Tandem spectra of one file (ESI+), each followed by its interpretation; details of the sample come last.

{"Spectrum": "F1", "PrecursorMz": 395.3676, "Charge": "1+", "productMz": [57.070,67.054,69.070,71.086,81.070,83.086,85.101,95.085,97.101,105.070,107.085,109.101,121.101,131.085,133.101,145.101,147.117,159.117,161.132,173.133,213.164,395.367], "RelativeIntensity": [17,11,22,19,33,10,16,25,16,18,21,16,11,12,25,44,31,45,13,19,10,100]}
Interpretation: Assigned ions: 159.117 C12H15+, 147.117 C11H15+, 145.101 C11H13+, 81.070 C6H9+. Likely formula C29H50O2 ([M+H-2H2O]+, ion C29H47+). Confidence 0.86. Retention 8.0 min.

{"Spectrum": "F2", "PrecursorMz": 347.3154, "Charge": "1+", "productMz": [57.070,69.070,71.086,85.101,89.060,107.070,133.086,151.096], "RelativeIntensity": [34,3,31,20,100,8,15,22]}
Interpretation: Fragments: 151.096 C6H15O4+, 85.101 C6H13+, 71.086 C5H11+, 57.070 C4H9+. Likely 2-[2-(2-tetradecoxyethoxy)ethoxy]ethanol, CCCCCCCCCCCCCCOCCOCCOCCO or a close isomer (C20H42O4, [M+H]+). Likely class: Organooxygen compounds. Confidence 0.71. Retention 8.0 min.
Ranked candidates for C20H42O4 [M+H]+: 0.71 2-[2-(2-tetradecoxyethoxy)ethoxy]ethanol, CCCCCCCCCCCCCCOCCOCCOCCO; 0.29 other

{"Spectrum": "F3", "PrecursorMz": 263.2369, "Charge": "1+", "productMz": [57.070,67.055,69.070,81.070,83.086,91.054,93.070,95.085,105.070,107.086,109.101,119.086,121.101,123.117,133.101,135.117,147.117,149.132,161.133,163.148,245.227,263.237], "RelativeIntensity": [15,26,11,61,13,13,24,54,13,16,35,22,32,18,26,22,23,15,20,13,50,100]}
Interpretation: Mass differences fit H2O to 245.227. Peaks explained: 245.227 C18H29+, 121.101 C9H13+, 109.101 C8H13+, 95.085 C7H11+, 81.070 C6H9+, 67.055 C5H7+. Composition C18H31O+; not identified further. Confidence 1.00. Retention 7.9 min.

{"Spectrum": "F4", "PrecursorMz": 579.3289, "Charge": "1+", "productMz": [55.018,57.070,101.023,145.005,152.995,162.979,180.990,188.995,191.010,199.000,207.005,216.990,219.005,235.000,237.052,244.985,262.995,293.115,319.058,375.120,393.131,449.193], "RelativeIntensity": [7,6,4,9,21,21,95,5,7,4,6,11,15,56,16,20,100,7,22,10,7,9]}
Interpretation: Fragment formulas: 262.995 C8H8O8P+, 180.990 C4H6O6P+. Tentative composition C28H52O10P+. Confidence 0.67. Retention 8.0 min.

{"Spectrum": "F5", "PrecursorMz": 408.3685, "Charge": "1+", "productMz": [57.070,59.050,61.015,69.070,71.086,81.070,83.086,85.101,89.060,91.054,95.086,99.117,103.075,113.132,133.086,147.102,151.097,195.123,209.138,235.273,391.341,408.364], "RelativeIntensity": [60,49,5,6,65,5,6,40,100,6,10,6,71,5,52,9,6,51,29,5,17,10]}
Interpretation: Mass differences fit NH3 to 391.341. Peaks explained: 103.075 C5H11O2+, 71.086 C5H11+, 57.070 C4H9+. Tentatively 1-[2-[2-[2-(2-methoxyethoxy)ethoxy]ethoxy]ethoxy]tridecane, CCCCCCCCCCCCCOCCOCCOCCOCCOC or a related isomer (C22H46O5, [M+NH4]+). Confidence 0.68. Retention 7.9 min.
Ranked candidates for C22H46O5 [M+NH4]+: 0.68 1-[2-[2-[2-(2-methoxyethoxy)ethoxy]ethoxy]ethoxy]tridecane, CCCCCCCCCCCCCOCCOCCOCCOCCOC; 0.05 2-[2-[2-(2-tetradecoxyethoxy)ethoxy]ethoxy]ethanol, CCCCCCCCCCCCCCOCCOCCOCCOCCO; 0.27 other

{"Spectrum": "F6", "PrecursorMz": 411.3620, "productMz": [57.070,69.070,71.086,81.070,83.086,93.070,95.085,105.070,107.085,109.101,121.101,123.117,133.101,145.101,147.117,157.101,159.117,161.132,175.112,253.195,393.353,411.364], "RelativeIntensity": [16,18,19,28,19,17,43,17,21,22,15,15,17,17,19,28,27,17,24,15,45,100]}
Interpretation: Assigned ions: 175.112 C12H15O+, 159.117 C12H15+, 157.101 C12H13+, 109.101 C8H13+, 95.085 C7H11+, 81.070 C6H9+. Composition C29H47O+; not identified further. Likely class: Steroids and steroid derivatives. Confidence 1.00. Retention 8.0 min.

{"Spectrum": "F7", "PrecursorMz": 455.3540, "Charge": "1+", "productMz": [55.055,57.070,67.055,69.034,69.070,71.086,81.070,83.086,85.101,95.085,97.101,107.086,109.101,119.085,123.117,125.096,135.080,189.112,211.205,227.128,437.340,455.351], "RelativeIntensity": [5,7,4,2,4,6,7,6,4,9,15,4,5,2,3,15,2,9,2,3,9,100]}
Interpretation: Low-mass fragments fit 125.096 C8H13O+, 97.101 C7H13+, 95.085 C7H11+, 81.070 C6H9+, 57.070 C4H9+. Ranked ion formulas (unconfirmed): C27H51O3S+ (84% of fragment height). Retention 7.9 min.

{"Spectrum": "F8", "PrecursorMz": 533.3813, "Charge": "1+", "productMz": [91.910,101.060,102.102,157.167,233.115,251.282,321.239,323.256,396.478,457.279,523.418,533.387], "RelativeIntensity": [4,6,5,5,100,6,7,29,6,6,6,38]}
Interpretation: Peaks explained: 323.256 C18H36NaO3+, 233.115 C12H18NaO3+. Tentative composition C30H54NaO6+. Confidence 0.53. Retention 7.9 min.

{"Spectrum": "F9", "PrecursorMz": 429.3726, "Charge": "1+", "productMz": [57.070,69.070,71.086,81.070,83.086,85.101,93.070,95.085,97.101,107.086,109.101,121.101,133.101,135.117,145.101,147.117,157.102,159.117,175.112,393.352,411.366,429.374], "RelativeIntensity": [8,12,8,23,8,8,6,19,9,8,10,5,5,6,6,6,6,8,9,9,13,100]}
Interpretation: Mass differences fit 2 H2O to 393.352. Fragment formulas: 109.101 C8H13+, 95.085 C7H11+, 81.070 C6H9+, 69.070 C5H9+. Tentatively CCC(CCC(C)C1CCC2C3C(=O)C=C4CC(O)CCC4(C)C3CCC12C)C(C)C or a related isomer (C29H48O2, [M+H]+). Confidence 0.51. Retention 7.8 min.
Ranked candidates for C29H48O2 [M+H]+: 0.28 CCC(CCC(C)C1CCC2C3C(=O)C=C4CC(O)CCC4(C)C3CCC12C)C(C)C; 0.08 Stigmastane-3,6-dione, CCC(CCC(C)C1CCC2C3CC(=O)C4CC(=O)CCC4(C)C3CCC12C)C(C)C; 0.04 CCC(CCC(C)C1CCC2C3C(C=O)=C4CC(O)CCC4(C)C3CCC12C)C(C)C; 0.03 CCC(CCC(C)C1CCC2C3C(=O)C(=O)C4CCCCC4(C)C3CCC12C)C(C)C; 0.57 other

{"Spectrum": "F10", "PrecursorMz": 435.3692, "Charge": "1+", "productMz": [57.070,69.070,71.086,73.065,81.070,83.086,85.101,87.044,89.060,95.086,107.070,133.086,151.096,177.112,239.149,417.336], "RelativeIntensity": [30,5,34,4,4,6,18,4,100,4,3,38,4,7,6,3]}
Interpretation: Assigned ions: 85.101 C6H13+, 71.086 C5H11+, 57.070 C4H9+. Tentatively CCCCCCCCCCCCCCOCCOCCOCCOCCOCCO or a related isomer (C24H50O6, [M+H]+). Confidence 0.53. Retention 7.9 min.
Ranked candidates for C24H50O6 [M+H]+: 0.53 CCCCCCCCCCCCCCOCCOCCOCCOCCOCCO; 0.47 other

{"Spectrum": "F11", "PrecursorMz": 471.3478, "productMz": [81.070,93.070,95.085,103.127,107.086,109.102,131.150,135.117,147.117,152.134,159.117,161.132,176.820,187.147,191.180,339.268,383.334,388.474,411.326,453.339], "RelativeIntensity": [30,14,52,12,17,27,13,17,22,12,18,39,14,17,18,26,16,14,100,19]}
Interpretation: Mass differences fit C2H4O2 to 411.326. Fragments: 411.326 C28H43O2+, 161.132 C12H17+, 95.085 C7H11+. Tentative composition C30H47O4+. Confidence 0.86. Retention 7.9 min.

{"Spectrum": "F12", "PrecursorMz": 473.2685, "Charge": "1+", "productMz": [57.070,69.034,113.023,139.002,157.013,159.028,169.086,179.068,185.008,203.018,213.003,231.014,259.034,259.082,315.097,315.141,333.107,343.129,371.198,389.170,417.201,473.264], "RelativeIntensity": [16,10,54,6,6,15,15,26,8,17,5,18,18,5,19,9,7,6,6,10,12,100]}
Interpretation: Low-mass fragments fit 113.023 C5H5O3+, 69.034 C4H5O+, 57.070 C4H9+. Retention 7.9 min.

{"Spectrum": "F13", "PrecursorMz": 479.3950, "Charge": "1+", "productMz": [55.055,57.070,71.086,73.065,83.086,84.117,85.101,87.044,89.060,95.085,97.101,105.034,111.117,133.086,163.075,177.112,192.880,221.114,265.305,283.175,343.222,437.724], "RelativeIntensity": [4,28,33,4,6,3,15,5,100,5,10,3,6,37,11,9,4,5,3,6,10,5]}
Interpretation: Fragments: 163.075 C10H11O2+, 85.101 C6H13+, 71.086 C5H11+, 57.070 C4H9+. Tentatively 3,6,9,12,15,18-Hexaoxadotriacontan-1-ol, CCCCCCCCCCCCCCOCCOCCOCCOCCOCCOCCO or a related isomer (C26H54O7, [M+H]+). Confidence 0.65. Retention 7.9 min.
Ranked candidates for C26H54O7 [M+H]+: 0.65 3,6,9,12,15,18-Hexaoxadotriacontan-1-ol, CCCCCCCCCCCCCCOCCOCCOCCOCCOCCOCCO; 0.35 other

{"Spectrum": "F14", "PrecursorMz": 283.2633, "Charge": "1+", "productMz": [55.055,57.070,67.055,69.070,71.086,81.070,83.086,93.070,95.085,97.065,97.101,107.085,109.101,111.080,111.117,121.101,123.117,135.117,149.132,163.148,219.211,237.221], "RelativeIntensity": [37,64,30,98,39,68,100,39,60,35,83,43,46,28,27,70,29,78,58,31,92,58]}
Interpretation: Mass differences fit C2H6O to 237.221. Peaks explained: 83.086 C6H11+, 69.070 C5H9+. Composition C18H35O2+; not identified further. Likely class: Fatty Acyls. Confidence 1.00. Retention 7.9 min.

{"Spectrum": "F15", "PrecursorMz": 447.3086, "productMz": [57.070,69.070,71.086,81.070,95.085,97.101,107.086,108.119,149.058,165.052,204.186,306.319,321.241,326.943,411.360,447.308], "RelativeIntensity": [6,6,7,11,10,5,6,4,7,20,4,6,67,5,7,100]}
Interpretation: Likely formula C25H44O5 ([M+Na]+, ion C25H44NaO5+). A better scan would help confirm this. Confidence 0.71. Retention 7.9 min.

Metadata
Instrument: Q Exactive
Run type: blank
Method: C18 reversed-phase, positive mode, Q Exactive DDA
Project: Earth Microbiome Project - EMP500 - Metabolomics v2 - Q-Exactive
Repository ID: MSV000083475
